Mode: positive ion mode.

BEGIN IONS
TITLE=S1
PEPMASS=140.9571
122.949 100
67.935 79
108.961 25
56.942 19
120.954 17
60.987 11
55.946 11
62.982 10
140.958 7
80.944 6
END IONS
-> Reads as inorganic or metal-containing ion.

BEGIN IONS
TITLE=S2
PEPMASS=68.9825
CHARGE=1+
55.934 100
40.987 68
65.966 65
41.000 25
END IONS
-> Reads as inorganic or metal-containing ion.

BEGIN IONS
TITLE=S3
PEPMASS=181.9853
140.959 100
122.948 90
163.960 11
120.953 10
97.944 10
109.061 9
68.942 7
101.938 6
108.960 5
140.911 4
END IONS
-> Formula candidates: C3H5NO6P+ (score 0.15, explains 45%).

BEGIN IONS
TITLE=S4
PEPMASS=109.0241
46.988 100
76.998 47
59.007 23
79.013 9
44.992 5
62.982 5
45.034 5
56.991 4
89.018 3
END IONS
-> Neutral losses: CH4O to 76.998. Low-mass fragments fit 45.034 C2H5O+.

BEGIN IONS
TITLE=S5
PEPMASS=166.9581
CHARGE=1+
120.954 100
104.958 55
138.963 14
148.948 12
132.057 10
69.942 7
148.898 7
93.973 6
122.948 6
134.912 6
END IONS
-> Reads as inorganic or metal-containing ion.

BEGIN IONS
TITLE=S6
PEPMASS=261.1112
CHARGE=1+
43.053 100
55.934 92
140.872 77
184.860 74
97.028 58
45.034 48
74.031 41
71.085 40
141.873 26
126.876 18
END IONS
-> Low-mass fragments fit 97.028 C5H5O2+, 71.085 C5H11+, 45.034 C2H5O+, 43.053 C3H7+.

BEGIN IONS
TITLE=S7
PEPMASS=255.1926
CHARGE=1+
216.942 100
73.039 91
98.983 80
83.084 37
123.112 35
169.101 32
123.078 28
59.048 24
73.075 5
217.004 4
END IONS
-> No confident match or formula.

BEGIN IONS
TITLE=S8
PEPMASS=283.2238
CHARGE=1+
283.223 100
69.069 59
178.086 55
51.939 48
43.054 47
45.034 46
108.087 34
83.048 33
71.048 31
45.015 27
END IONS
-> Low-mass fragments fit 69.069 C5H9+, 45.034 C2H5O+, 43.054 C3H7+.

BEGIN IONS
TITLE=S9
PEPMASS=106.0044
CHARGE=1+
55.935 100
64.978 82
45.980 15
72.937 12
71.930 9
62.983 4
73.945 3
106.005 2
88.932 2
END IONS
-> Reads as inorganic or metal-containing ion.

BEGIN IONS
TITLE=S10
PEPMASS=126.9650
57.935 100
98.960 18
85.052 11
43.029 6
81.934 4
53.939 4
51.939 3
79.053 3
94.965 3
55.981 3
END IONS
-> Reads as inorganic or metal-containing ion.

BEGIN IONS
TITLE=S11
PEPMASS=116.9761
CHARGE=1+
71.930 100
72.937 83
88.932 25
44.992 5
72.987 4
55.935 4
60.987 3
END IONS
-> Reads as inorganic or metal-containing ion.

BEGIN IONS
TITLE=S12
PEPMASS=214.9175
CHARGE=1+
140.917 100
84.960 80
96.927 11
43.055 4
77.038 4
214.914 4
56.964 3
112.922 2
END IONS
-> Reads as inorganic or metal-containing ion.

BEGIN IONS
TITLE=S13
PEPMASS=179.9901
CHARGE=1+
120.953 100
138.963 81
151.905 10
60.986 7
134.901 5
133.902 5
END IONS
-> Reads as inorganic or metal-containing ion.

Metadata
Species: Homo sapiens
Instrument: 6545 Q-TOF LC/MS
Project: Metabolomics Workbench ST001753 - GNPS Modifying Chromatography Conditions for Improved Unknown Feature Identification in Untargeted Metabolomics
